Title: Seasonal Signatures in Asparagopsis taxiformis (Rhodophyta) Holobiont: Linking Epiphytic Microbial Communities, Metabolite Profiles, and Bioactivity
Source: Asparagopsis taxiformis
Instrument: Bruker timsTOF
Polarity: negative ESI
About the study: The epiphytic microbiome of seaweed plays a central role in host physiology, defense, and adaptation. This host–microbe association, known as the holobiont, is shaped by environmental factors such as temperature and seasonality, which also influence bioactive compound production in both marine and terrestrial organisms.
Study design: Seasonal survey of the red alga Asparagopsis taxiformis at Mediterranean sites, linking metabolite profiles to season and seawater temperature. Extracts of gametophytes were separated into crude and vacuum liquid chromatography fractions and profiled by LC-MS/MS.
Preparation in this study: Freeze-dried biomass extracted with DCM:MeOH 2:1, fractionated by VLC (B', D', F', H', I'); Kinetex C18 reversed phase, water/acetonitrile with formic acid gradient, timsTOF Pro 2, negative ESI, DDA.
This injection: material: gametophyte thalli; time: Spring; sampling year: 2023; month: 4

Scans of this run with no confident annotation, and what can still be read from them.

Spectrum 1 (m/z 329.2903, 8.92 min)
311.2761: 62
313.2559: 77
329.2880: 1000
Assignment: Ion formula probably C20H41OS-. A better scan would help confirm this.

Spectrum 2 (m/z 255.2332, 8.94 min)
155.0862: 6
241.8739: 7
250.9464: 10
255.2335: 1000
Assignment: Composition C16H31O2-; not identified further.

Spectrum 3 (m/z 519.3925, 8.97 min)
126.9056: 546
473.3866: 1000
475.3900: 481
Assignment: Ion formula probably C28H55O8-. Some main peaks are unassigned, so the spectrum may be mixed.

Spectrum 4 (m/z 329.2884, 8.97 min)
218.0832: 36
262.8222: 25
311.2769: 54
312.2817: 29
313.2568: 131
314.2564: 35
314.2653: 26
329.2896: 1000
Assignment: Ion formula probably C20H41OS-. A better scan would help confirm this.
Peak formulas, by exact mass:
311.2769 = C20H39S- (loss of H2O)
313.2568 = C19H37OS- (loss of CH4)
329.2896 = precursor

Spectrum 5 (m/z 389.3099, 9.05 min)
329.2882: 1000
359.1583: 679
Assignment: Ion formula probably C22H45O3S-. Another ion of the same compound would help confirm this.
Peak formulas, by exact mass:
329.2882 = C20H41OS- (loss of C2H4O2)

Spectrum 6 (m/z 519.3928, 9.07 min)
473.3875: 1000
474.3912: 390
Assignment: Composition C28H55O8-; not identified further. A better scan would help confirm this.

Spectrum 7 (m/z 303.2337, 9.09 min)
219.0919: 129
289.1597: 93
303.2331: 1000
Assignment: Ion formula probably C20H31O2-. A better scan would help confirm this.

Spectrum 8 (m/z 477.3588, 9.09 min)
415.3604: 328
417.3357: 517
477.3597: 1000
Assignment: Composition C29H49O5-; not identified further.

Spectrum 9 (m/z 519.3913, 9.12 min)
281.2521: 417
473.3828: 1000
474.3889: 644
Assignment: Composition C28H55O8-; not identified further. A better scan would help confirm this.

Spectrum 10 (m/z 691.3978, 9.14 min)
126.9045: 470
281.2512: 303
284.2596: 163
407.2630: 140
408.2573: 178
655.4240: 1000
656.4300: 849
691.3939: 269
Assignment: Tentatively CC(C)(C)c1cc(CCC(=O)OCC(CO)(CO)COC(=O)CCc2cc(C(C)(C)C)c(O)c(C(C)(C)C)c2)cc(C(C)(C)C)c1O (C39H60O8, [M+Cl]-). Another ion of the same compound would help confirm this.
Peak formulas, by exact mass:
655.4240 = C39H59O8- (loss of HCl)
656.4300 = C39H60O8-•
691.3939 = precursor

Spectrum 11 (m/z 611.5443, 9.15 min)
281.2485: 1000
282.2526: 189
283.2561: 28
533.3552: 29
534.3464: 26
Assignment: Tentative formulas, best first: C38H75O3S- (46% of fragment height).

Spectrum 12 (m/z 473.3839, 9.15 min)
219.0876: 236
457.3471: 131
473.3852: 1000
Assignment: Ion formula probably C27H53O6-. Another ion of the same compound would help confirm this.
Peak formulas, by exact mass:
219.0876 = C9H15O6-
473.3852 = precursor

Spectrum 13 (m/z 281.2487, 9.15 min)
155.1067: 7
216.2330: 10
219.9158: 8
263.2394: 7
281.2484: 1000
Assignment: Composition C18H33O2-; not identified further.

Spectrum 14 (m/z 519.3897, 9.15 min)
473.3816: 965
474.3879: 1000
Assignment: Composition C28H55O8-; not identified further. A better scan would help confirm this.

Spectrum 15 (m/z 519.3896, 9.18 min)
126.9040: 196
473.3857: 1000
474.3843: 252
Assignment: Ion formula probably C28H55O8-.
Peak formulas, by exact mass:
473.3857 = C27H53O6- (loss of CH2O2)

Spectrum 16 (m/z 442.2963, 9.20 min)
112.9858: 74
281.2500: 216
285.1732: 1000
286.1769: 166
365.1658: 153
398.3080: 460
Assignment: Tentative formulas, best first: C27H40NO4- (52% of fragment height). Top candidate: [M-H]- of C27H41NO4.

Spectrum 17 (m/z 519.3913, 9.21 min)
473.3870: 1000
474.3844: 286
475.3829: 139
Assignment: Ion formula probably C28H55O8-.
Peak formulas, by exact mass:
473.3870 = C27H53O6- (loss of CH2O2)

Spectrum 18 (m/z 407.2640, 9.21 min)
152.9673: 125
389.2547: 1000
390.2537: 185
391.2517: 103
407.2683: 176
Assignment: Composition C20H39O8-; not identified further. A better scan would help confirm this.
Peak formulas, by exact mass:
152.9673 = C2HO8-
389.2547 = C20H37O7- (loss of H2O)
407.2683 = precursor

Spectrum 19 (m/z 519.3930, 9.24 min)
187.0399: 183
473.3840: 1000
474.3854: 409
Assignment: Composition C28H55O8-; not identified further. A better scan would help confirm this.
Peak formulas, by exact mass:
473.3840 = C27H53O6- (loss of CH2O2)
